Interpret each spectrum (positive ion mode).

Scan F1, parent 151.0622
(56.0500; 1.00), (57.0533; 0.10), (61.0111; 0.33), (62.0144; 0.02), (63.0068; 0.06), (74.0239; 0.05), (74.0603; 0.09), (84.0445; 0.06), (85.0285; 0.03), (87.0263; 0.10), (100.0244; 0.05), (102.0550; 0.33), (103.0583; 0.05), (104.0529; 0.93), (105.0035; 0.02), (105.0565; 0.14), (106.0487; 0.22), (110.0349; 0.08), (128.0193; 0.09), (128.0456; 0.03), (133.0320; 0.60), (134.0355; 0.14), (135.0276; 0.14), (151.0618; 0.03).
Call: Likely Methionine, CSCCC(N)C(=O)O (C5H11NO2S, [M+H]+). What was isolated is the M+1 isotope of that ion. tR 0.4 min.

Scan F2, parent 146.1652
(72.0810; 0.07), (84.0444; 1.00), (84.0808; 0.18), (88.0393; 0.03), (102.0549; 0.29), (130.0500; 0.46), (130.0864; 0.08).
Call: Ion formula C7H20N3+; adduct and structure open. Some main peaks are unassigned, so the spectrum may be mixed. tR 0.7 min.

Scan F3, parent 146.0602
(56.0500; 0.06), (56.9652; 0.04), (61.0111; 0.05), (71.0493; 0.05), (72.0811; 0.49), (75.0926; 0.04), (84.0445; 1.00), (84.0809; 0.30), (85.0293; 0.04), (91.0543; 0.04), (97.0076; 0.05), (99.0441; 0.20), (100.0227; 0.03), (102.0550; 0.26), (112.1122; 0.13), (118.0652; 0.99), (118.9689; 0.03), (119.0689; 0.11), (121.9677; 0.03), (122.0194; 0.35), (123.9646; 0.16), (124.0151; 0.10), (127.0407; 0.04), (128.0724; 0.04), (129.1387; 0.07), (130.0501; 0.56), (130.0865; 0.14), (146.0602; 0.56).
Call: Ion formula C9H8NO+; adduct and structure open. Possibly formed in the source. Some main peaks are unassigned, so the spectrum may be mixed. tR 1.2 min.

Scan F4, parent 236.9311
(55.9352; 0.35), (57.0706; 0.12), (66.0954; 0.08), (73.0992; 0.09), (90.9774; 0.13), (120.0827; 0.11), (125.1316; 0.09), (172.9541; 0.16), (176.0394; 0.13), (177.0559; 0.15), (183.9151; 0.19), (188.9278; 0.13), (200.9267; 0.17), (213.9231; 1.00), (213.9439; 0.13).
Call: Likely inorganic or metal-containing ion. A better scan would help confirm this. tR 1.2 min.

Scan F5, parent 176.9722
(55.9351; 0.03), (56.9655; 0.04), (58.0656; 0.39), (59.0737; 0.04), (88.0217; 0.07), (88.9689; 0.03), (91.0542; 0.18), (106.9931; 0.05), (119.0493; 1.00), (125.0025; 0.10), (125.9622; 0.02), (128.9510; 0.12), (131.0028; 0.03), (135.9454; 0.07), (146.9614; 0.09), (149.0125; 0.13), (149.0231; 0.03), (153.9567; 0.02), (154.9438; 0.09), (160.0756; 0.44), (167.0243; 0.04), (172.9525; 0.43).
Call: No confident formula. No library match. tR 1.4 min.

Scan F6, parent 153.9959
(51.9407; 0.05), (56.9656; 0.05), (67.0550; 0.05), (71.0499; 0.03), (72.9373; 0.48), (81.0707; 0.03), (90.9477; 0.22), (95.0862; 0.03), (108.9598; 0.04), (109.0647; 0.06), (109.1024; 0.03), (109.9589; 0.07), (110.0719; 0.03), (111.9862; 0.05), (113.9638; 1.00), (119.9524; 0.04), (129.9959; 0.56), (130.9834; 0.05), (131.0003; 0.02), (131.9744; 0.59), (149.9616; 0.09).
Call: Likely inorganic or metal-containing ion. tR 1.6 min.

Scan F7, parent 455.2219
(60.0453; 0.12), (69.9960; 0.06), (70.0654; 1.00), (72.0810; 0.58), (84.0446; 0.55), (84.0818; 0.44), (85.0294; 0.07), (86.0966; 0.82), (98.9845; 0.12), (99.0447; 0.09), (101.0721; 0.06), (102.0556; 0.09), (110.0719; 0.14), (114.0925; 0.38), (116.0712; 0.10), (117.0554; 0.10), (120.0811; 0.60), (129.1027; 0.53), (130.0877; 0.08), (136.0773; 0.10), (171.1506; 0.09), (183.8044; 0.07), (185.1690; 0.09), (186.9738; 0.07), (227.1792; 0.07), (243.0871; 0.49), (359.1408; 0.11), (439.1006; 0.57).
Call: Low-mass fragments fit 120.0811 C8H10N+, 117.0554 C5H9O3+, 116.0712 C5H10NO2+, 114.0925 C6H12NO+, 102.0556 C4H8NO2+, 101.0721 C4H9N2O+, 99.0447 C5H7O2+, 86.0966 C5H12N+, 85.0294 C4H5O2+, 84.0818 C5H10N+, 84.0446 C4H6NO+, 72.0810 C4H10N+, 70.0654 C4H8N+, 60.0453 C2H6NO+. No confident formula. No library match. tR 2.0 min.

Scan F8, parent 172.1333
(55.0551; 0.04) = C4H7+, (67.0546; 0.47) = C5H7+, (68.0582; 0.03), (71.0500; 0.04), (71.0857; 0.10) = C5H11+, (72.0446; 0.16) = C3H6NO+, (76.0395; 0.10) = C2H6NO2+, (81.0707; 0.05) = C6H9+, (83.0855; 0.09) = C6H11+, (89.0710; 0.25), (90.9041; 0.05), (95.0856; 0.07) = C7H11+, (98.9851; 0.04), (99.0044; 0.07), (99.0814; 0.05) = C6H11O+, (109.1013; 1.00) = C8H13+, (110.1046; 0.10), (111.0816; 0.04) = C7H11O+, (119.0858; 0.08) = C9H11+, (122.0194; 0.38), (130.9680; 0.05), (131.9314; 0.05), (132.0038; 0.11), (137.0979; 0.05), (148.9772; 0.15), (149.9404; 0.19), (150.0143; 0.53), (155.1087; 0.08).
Call: Tentative composition C9H18NO2+. Possibly formed in the source. tR 2.3 min.

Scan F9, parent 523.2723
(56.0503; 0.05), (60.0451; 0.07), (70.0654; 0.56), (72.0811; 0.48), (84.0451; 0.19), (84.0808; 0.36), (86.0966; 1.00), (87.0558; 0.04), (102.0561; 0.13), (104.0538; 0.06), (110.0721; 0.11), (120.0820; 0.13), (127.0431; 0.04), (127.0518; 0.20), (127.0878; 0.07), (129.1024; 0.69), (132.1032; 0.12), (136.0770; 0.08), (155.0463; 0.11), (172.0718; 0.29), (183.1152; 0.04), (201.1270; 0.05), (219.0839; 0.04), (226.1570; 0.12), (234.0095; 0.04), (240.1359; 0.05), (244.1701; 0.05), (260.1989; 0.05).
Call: Low-mass fragments fit 136.0770 C8H10NO+, 132.1032 C6H14NO2+, 127.0878 C6H11N2O+, 120.0820 C8H10N+, 102.0561 C4H8NO2+, 86.0966 C5H12N+, 84.0808 C5H10N+, 84.0451 C4H6NO+, 72.0811 C4H10N+, 70.0654 C4H8N+, 60.0451 C2H6NO+. No confident formula. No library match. tR 2.5 min.

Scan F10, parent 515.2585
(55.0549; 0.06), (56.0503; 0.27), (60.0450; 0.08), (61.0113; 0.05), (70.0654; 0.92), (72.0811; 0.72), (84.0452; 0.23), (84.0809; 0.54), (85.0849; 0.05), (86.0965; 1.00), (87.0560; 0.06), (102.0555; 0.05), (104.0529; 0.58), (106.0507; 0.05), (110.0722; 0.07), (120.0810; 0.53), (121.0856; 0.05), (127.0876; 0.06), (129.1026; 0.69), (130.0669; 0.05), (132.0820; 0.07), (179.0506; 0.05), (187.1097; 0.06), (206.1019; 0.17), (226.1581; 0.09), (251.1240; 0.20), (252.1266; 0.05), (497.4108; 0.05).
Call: Low-mass fragments fit 132.0820 C9H10N+, 127.0876 C6H11N2O+, 120.0810 C8H10N+, 102.0555 C4H8NO2+, 87.0560 C3H7N2O+, 86.0965 C5H12N+, 84.0809 C5H10N+, 84.0452 C4H6NO+, 72.0811 C4H10N+, 70.0654 C4H8N+, 60.0450 C2H6NO+, 56.0503 C3H6N+, 55.0549 C4H7+. Ranked ion formulas (unconfirmed): C24H39N2O10+ 0.10. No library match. tR 2.5 min.

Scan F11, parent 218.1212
(55.0550; 0.09) = C4H7+, (58.9958; 0.07) = C2H3S+, (67.0548; 0.06) = C5H7+, (69.0705; 0.07) = C5H9+, (76.0225; 0.17) = C2H6NS+, (86.9907; 0.06) = C3H3OS+, (87.0264; 0.41) = C4H7S+, (95.0853; 0.61) = C7H11+, (97.1019; 0.09) = C7H13+, (105.0013; 0.07) = C3H5O2S+, (114.1279; 0.80) = C7H16N+, (115.1325; 0.07), (129.0749; 0.05), (154.9432; 0.17), (155.0713; 0.05), (159.0813; 0.05), (172.1158; 0.39) = C9H18NS+, (172.9524; 0.71), (190.9648; 0.29), (194.9458; 0.23), (195.9447; 0.04), (200.2041; 0.05), (201.0946; 1.00) = C10H17O2S+, (202.0990; 0.11), (203.1458; 0.22), (212.9558; 0.05), (213.9550; 0.05), (218.1205; 0.63) = C10H20NO2S+ precursor.
Call: Tentatively 2-hexyl-1,3-thiazolidine-4-carboxylic acid, CCCCCCC1NC(C(=O)O)CS1 (C10H19NO2S, [M+H]+). tR 3.0 min.
Structure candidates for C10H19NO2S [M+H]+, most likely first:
  2-hexyl-1,3-thiazolidine-4-carboxylic acid, CCCCCCC1NC(C(=O)O)CS1, p=0.56
  2-methyl-2-pentyl-1,3-thiazolidine-4-carboxylic acid, CCCCCC1(C)NC(C(=O)O)CS1, p=0.04
  other, p=0.40

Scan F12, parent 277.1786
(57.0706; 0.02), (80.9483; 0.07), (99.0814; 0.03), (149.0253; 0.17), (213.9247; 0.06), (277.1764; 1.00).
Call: Low-mass fragments fit 99.0814 C6H11O+, 57.0706 C4H9+. No confident formula. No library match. tR 3.6 min.

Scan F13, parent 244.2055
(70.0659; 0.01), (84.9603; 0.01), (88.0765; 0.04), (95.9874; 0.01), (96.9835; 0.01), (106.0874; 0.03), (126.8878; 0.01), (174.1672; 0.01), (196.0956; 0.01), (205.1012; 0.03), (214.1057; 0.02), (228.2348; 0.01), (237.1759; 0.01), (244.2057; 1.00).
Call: Low-mass fragments fit 70.0659 C4H8N+. No confident formula. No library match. tR 3.7 min.

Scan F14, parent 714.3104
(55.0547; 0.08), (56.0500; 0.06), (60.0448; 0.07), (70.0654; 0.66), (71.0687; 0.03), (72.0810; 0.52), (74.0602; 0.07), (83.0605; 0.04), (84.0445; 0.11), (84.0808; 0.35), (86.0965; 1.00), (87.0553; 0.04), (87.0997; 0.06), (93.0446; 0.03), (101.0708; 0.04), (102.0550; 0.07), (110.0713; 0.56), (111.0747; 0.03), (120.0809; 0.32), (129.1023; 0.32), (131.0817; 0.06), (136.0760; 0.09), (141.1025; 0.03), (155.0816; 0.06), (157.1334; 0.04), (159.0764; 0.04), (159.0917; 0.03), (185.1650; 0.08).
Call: Low-mass fragments fit 120.0809 C8H10N+, 102.0550 C4H8NO2+, 86.0965 C5H12N+, 84.0808 C5H10N+, 84.0445 C4H6NO+, 74.0602 C3H8NO+, 72.0810 C4H10N+, 70.0654 C4H8N+, 60.0448 C2H6NO+, 56.0500 C3H6N+, 55.0547 C4H7+. No confident formula. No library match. tR 3.8 min.

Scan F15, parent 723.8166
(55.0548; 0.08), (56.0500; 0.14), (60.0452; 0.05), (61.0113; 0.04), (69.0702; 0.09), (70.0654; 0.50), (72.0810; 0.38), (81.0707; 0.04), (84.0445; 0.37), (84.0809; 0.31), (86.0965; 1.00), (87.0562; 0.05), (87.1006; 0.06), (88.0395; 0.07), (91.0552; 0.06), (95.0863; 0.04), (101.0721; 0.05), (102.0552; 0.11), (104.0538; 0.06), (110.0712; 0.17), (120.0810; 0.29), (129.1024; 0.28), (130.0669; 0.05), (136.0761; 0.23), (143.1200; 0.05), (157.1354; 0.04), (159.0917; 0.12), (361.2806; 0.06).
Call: Low-mass fragments fit 159.0917 C10H11N2+, 120.0810 C8H10N+, 102.0552 C4H8NO2+, 101.0721 C4H9N2O+, 91.0552 C7H7+, 88.0395 C3H6NO2+, 86.0965 C5H12N+, 84.0809 C5H10N+, 84.0445 C4H6NO+, 72.0810 C4H10N+, 70.0654 C4H8N+, 69.0702 C5H9+, 60.0452 C2H6NO+, 56.0500 C3H6N+, 55.0548 C4H7+. No confident formula. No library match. tR 4.2 min.

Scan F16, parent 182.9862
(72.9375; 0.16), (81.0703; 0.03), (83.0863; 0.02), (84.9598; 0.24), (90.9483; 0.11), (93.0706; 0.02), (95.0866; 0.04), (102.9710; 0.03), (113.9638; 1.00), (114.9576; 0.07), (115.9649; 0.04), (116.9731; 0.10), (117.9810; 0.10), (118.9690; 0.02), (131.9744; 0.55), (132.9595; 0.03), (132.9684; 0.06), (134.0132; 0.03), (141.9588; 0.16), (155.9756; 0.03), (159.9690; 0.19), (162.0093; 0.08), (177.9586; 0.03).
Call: Likely inorganic or metal-containing ion. tR 4.2 min.

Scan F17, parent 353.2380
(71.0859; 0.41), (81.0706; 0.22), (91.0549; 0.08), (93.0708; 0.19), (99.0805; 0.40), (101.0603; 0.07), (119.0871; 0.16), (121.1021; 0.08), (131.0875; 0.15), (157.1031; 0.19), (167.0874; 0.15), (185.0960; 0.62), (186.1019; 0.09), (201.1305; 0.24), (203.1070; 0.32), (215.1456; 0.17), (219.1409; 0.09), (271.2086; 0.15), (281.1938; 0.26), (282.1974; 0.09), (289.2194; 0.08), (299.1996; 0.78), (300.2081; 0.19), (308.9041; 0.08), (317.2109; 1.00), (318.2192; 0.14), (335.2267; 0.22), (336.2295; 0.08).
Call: Precursor loses H2O to 335.2267. Low-mass fragments fit 121.1021 C9H13+, 101.0603 C5H9O2+, 93.0708 C7H9+, 91.0549 C7H7+, 81.0706 C6H9+, 71.0859 C5H11+. No confident formula. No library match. tR 4.3 min.

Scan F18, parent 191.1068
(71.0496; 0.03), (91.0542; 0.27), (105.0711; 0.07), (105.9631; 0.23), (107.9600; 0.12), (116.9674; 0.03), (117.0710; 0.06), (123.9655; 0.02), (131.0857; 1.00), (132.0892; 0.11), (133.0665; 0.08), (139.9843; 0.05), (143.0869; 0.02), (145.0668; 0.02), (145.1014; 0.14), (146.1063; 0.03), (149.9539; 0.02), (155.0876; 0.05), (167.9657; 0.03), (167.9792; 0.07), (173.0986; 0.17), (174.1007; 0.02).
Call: Precursor loses CH2O2 to 145.1014, C2H4O2 to 131.0857. Ranked ion formulas (unconfirmed): C12H15O2+ 0.94. Under C12H15O2+: fragments: 145.1014 C11H13+, 131.0857 C10H11+, 117.0710 C9H9+, 105.0711 C8H9+, 91.0542 C7H7+. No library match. tR 4.3 min.

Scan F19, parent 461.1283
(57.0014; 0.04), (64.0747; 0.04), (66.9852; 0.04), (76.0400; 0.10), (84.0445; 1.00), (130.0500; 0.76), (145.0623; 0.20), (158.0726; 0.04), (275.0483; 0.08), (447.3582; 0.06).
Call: Low-mass fragments fit 130.0500 C5H8NO3+, 84.0445 C4H6NO+, 76.0400 C2H6NO2+. No confident formula. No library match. tR 4.4 min.

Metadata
Species: Mus musculus
Acquired on: Q-Exactive
Preparation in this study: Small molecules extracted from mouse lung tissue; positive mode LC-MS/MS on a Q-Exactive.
This injection: latitude and longitude as deposited: 32.84 N, 117.26 W; material: lung tissue; time: 8 weeks; setting: On counter; genotype: LDLR knockout; treatment: air control; method: positive mode LC-MS/MS, Q-Exactive; medium: high-fat diet
Project: Mouse Lung Tissue Extract
MassIVE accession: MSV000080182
